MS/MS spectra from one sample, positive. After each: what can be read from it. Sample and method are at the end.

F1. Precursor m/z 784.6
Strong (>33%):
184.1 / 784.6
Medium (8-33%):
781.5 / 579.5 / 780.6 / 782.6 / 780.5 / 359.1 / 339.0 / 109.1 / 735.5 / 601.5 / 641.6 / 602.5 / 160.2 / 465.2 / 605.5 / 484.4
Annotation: Fragments: 484.4 C27H51NO4P+, 359.1 C20H24O4P+, 184.1 C5H15NO4P+. Probably PC 36:3, C44H82NO8P, as [M+H]+. RT = 43.7 min

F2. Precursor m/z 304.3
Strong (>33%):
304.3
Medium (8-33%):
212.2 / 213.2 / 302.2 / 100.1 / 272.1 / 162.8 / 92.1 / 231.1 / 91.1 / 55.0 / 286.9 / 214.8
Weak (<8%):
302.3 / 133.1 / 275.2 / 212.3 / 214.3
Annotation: Best ion formula, uncertain: C21H38N+. This scan alone may not settle the call. RT = 44.6 min

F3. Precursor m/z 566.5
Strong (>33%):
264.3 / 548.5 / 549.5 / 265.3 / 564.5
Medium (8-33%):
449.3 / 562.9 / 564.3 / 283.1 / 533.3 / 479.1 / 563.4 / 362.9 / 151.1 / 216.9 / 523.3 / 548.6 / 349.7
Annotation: Fragment formulas: 548.5 C36H70NO2+, 151.1 C11H19+. Best ion formula, uncertain: C36H72NO3+. RT = 45.5 min

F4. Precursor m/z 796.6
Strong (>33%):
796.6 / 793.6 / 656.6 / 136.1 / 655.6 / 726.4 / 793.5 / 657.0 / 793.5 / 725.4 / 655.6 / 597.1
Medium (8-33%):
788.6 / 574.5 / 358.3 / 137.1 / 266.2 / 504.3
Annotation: Assigned ions: 656.6 C42H74NO4+, 655.6 C43H75O4+. Best ion formula, uncertain: C45H83NO8P+. RT = 45.5 min

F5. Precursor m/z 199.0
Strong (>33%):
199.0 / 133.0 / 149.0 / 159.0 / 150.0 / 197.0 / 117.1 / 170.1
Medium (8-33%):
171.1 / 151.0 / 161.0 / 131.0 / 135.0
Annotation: Reads as inorganic or metal-containing ion. RT = 45.5 min

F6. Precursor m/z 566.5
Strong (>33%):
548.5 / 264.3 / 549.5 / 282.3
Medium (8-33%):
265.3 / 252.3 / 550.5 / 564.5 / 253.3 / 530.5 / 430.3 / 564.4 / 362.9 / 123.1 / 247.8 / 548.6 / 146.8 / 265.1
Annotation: Tentatively the lipid Cer 36:1;O2 (C36H71NO3, [M+H]+). RT = 46.1 min

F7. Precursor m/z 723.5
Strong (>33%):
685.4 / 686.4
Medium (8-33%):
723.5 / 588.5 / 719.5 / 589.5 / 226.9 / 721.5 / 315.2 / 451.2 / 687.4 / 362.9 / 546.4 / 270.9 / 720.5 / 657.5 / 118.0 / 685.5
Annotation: Best ion formula, uncertain: C40H77NaO7P+. This ion alone may not settle the call. RT = 47.0 min

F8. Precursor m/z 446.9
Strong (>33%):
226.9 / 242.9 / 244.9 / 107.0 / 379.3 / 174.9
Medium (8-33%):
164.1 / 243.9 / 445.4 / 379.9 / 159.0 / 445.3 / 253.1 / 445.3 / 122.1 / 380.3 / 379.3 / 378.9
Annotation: Best ion formula, uncertain: C16H10Br2NaO4+. RT = 47.4 min

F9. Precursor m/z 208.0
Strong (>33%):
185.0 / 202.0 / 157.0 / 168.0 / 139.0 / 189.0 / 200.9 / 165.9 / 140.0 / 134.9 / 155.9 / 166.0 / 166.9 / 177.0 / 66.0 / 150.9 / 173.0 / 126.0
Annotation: Reads as inorganic or metal-containing ion. RT = 47.7 min

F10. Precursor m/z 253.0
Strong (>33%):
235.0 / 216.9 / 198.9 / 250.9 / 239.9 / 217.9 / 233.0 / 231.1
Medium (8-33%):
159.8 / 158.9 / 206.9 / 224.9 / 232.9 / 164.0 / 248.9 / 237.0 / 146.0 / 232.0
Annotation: Reads as inorganic or metal-containing ion. RT = 47.8 min

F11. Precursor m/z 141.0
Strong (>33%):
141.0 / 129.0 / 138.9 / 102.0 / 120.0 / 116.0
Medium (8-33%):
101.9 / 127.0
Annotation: Reads as inorganic or metal-containing ion. RT = 48.1 min

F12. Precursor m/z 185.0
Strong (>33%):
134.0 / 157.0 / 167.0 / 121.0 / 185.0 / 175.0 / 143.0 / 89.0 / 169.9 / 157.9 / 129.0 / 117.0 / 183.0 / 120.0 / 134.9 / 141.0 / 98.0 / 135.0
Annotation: Reads as inorganic or metal-containing ion. RT = 48.3 min

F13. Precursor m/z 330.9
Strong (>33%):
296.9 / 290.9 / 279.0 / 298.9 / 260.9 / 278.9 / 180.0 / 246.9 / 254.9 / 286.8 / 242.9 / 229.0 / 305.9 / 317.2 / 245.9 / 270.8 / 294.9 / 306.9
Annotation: Reads as inorganic or metal-containing ion. RT = 48.5 min

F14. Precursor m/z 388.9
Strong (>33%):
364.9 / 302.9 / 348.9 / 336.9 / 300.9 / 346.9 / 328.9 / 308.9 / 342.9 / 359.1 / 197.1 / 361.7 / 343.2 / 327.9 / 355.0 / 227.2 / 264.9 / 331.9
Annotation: Reads as inorganic or metal-containing ion. RT = 48.7 min

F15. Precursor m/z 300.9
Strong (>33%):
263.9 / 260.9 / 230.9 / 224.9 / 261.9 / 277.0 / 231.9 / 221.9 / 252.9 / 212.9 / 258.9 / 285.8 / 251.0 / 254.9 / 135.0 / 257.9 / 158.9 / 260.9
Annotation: Reads as inorganic or metal-containing ion. RT = 48.7 min

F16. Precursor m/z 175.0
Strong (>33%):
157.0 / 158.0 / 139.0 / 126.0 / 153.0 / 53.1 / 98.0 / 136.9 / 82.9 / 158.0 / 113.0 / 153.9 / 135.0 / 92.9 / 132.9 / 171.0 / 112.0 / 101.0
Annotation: Reads as inorganic or metal-containing ion. RT = 48.8 min

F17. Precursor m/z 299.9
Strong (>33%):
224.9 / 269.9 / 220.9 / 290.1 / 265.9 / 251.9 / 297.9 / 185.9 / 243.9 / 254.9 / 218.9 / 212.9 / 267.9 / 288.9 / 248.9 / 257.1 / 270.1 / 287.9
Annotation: Reads as inorganic or metal-containing ion. RT = 48.9 min

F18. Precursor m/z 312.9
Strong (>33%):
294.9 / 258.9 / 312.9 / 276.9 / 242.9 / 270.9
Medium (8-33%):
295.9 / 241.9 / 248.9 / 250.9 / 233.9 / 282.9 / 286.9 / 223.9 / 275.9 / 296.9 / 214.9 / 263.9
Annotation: Reads as inorganic or metal-containing ion. RT = 49.0 min

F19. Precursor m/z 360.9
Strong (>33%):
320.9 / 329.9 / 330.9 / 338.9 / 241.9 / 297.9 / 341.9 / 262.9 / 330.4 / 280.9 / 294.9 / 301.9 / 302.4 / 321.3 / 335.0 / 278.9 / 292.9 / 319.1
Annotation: Reads as inorganic or metal-containing ion. RT = 49.0 min

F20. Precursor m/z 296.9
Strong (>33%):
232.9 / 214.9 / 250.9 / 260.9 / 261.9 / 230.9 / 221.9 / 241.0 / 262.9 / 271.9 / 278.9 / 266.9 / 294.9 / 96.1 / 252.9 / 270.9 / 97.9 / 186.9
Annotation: Reads as inorganic or metal-containing ion. RT = 49.0 min

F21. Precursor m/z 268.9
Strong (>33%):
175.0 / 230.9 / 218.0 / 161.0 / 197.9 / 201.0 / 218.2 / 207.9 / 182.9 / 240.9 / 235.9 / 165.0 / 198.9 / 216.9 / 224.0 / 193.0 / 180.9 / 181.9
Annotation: Reads as inorganic or metal-containing ion. RT = 49.1 min

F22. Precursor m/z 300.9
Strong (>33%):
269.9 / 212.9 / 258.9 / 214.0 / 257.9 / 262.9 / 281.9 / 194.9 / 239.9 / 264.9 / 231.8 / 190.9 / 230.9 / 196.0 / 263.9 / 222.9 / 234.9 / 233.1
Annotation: Reads as inorganic or metal-containing ion. RT = 49.1 min

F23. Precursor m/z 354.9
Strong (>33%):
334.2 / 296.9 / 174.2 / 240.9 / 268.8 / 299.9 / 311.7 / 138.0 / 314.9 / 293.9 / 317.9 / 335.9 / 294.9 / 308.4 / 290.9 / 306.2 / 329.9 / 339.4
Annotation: Reads as inorganic or metal-containing ion. RT = 49.2 min

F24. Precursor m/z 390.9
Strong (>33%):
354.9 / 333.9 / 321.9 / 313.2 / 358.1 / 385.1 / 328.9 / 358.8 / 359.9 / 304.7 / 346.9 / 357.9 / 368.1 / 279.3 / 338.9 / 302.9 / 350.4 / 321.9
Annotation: Reads as inorganic or metal-containing ion. RT = 49.2 min

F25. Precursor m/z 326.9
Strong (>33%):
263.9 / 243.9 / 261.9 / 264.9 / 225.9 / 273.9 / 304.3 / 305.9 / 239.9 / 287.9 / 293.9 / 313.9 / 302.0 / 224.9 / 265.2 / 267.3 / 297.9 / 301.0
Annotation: Reads as inorganic or metal-containing ion. RT = 49.4 min

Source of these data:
Species: Mus musculus
Instrument: maXis
Material: cecum
Project: Autism MIA mouse model 20140808
